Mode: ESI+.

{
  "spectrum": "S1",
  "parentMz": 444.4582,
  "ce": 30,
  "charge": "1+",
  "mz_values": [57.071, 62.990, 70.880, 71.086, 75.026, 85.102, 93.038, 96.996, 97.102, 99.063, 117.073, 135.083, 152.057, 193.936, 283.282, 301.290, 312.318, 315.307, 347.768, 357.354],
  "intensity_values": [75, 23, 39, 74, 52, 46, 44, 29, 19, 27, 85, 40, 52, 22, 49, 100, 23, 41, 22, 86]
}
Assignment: By mass alone: 97.102 C7H13+, 85.102 C6H13+, 71.086 C5H11+. tR 1540 s.

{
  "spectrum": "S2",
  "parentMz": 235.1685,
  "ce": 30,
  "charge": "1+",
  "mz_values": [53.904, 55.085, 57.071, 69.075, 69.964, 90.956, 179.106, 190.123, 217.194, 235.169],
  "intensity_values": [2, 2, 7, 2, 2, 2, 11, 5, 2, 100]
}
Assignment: C15H23O2+; most likely C15H22O2 as [M+H]+. No structure assigned. A better scan would help confirm this. tR 1540 s.
Chance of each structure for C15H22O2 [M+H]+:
- 3,5-Ditert-butyl-4-hydroxybenzaldehyde, CC(C)(C)c1cc(C=O)cc(C(C)(C)C)c1O (31%)
- 3,5-Di-tert-butylsalicylaldehyde, CC(C)(C)c1cc(C=O)c(O)c(C(C)(C)C)c1 (5%)
- methyl 4-(2,3-dimethylpentan-2-yl)benzoate, CCC(C)C(C)(C)c1ccc(C(=O)OC)cc1 (3%)
- none of these (61%)
Peak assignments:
- m/z 235.169 C15H23O2+ (precursor)
- m/z 179.106 C11H15O2+ (loss of C4H8)
- m/z 57.071 C4H9+ (loss of C11H14O2)

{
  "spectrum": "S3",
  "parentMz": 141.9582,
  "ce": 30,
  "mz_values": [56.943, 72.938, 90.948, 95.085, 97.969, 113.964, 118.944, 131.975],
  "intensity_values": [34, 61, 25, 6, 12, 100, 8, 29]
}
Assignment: Reads as inorganic or metal-containing ion. tR 1545 s.

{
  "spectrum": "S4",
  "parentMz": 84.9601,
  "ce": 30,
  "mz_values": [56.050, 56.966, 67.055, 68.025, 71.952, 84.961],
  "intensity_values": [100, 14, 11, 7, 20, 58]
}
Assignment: Precursor loses CO to 56.966. tR 1545 s.

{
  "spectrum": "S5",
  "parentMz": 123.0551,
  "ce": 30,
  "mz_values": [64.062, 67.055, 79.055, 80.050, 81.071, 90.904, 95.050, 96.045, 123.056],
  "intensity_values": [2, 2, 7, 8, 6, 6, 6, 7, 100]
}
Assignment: [M+H]+ of C6H6N2O; best candidate, uncertain: Nicotinamide, NC(=O)c1cccnc1. tR 1545 s.

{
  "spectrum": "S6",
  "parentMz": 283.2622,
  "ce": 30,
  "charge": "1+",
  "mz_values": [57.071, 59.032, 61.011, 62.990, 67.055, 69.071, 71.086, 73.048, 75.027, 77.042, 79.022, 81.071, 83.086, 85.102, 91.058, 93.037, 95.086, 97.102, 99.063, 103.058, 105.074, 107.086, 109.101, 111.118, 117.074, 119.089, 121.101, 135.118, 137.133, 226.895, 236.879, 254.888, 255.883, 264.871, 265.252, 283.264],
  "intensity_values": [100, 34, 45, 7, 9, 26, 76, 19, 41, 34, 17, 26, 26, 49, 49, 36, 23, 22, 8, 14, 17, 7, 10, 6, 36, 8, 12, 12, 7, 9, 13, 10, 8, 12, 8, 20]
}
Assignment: The ion is C18H35O2+. tR 1546 s.

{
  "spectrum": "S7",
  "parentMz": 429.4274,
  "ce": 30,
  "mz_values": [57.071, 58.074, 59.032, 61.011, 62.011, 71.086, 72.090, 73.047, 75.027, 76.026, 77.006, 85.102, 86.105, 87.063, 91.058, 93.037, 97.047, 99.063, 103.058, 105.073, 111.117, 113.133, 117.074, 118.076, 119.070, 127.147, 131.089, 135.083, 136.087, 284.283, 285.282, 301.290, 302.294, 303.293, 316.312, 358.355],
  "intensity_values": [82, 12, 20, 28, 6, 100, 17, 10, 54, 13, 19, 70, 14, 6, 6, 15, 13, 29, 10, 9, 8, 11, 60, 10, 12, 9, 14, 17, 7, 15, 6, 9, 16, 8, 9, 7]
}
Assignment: By mass alone: 119.070 C5H11O3+, 113.133 C8H17+, 111.117 C8H15+, 85.102 C6H13+, 71.086 C5H11+. tR 1546 s.

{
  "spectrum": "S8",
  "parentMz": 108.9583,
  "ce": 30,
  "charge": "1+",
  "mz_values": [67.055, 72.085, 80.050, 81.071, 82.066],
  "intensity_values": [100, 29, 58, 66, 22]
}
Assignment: Unassigned. tR 1547 s.

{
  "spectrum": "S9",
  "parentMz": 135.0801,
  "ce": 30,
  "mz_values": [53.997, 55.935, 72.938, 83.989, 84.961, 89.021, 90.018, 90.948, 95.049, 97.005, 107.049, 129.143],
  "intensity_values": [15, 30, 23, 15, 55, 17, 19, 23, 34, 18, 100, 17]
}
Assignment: The ion is C9H11O+. A better scan would help confirm this. tR 1550 s.

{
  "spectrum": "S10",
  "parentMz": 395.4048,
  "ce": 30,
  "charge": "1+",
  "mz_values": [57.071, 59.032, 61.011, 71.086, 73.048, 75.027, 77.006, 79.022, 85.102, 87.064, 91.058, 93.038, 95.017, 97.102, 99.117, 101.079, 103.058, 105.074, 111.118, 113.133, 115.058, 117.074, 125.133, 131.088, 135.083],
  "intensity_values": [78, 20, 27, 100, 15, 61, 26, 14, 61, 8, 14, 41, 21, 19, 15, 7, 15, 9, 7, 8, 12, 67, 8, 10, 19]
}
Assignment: By mass alone: 125.133 C9H17+, 113.133 C8H17+, 111.118 C8H15+, 99.117 C7H15+, 97.102 C7H13+, 85.102 C6H13+, 71.086 C5H11+. tR 1552 s.

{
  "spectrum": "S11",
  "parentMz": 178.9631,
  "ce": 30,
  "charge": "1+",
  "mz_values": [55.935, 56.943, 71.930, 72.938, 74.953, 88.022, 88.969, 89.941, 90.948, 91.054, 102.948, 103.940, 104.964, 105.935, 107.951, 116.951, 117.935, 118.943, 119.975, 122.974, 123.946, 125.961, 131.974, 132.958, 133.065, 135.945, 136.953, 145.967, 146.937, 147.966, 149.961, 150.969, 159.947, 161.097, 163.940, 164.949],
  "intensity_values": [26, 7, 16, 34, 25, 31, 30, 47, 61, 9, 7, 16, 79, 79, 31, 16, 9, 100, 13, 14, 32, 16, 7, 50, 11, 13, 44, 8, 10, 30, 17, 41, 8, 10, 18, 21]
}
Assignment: Reads as inorganic or metal-containing ion. tR 1552 s.

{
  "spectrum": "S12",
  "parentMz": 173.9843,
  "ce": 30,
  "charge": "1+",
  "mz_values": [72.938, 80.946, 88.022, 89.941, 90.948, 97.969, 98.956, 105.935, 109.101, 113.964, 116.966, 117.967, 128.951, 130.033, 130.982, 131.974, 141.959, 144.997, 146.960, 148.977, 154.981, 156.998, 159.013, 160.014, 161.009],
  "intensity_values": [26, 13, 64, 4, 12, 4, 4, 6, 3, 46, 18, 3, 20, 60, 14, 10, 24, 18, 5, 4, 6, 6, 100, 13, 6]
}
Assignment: Reads as inorganic or metal-containing ion. tR 1552 s.

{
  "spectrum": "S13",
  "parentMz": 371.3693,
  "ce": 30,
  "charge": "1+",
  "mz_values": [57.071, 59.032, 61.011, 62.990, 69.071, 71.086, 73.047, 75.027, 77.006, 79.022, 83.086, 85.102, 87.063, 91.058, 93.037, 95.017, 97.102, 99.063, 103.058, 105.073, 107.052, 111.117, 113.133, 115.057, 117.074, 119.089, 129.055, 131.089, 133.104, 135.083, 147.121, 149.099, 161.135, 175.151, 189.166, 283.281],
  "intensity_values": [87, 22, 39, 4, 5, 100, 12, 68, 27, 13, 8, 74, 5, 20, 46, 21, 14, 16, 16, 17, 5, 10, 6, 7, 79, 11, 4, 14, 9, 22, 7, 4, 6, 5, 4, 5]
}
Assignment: By mass alone: 113.133 C8H17+, 111.117 C8H15+, 97.102 C7H13+, 85.102 C6H13+, 83.086 C6H11+, 71.086 C5H11+. tR 1554 s.

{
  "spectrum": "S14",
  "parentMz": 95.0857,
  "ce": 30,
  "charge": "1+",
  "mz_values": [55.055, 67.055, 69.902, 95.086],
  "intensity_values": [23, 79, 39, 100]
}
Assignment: The ion is C7H11+. A better scan would help confirm this. tR 1554 s.
Chance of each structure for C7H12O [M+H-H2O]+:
- 2E,4Z-Heptadien-1-ol, CCC=CC=CCO (12%)
- none of these (88%)
Peak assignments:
- m/z 95.086 C7H11+ (precursor)
- m/z 67.055 C5H7+ (loss of C2H4)
- m/z 55.055 C4H7+ (loss of C3H4)

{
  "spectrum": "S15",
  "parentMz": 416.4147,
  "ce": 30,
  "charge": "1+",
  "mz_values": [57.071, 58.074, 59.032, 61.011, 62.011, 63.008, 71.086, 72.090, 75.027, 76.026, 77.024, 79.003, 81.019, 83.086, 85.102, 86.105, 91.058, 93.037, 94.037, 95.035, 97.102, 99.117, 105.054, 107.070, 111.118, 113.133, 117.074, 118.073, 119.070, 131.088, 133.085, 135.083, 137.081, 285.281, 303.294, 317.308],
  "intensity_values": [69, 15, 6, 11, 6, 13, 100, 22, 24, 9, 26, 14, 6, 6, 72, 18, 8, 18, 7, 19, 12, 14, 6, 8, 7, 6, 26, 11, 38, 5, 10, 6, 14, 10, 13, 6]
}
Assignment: By mass alone: 119.070 C5H11O3+, 113.133 C8H17+, 111.118 C8H15+, 107.070 C4H11O3+, 99.117 C7H15+, 97.102 C7H13+, 85.102 C6H13+, 83.086 C6H11+, 77.024 C2H5O3+, 71.086 C5H11+. tR 1554 s.

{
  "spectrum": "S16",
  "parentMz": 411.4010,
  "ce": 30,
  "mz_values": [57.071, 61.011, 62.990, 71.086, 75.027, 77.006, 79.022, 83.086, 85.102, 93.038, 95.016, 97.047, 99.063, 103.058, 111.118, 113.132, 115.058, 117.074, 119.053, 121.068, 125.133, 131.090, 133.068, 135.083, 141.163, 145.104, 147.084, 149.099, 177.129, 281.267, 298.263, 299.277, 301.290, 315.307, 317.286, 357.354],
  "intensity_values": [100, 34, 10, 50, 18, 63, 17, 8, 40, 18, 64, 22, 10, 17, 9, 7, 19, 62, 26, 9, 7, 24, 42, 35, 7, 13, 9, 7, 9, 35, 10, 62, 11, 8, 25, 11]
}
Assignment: By mass alone: 125.133 C9H17+, 111.118 C8H15+, 85.102 C6H13+, 83.086 C6H11+, 71.086 C5H11+. tR 1555 s.

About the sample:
Species: Homo sapiens
Acquired on: Agilent 6545 QTOF
Material: breast cancer cells
Extract: 80% methanol
Strain: MDA-MB-231
Genotype: KDM2B knockdown (shKDM2B)
Run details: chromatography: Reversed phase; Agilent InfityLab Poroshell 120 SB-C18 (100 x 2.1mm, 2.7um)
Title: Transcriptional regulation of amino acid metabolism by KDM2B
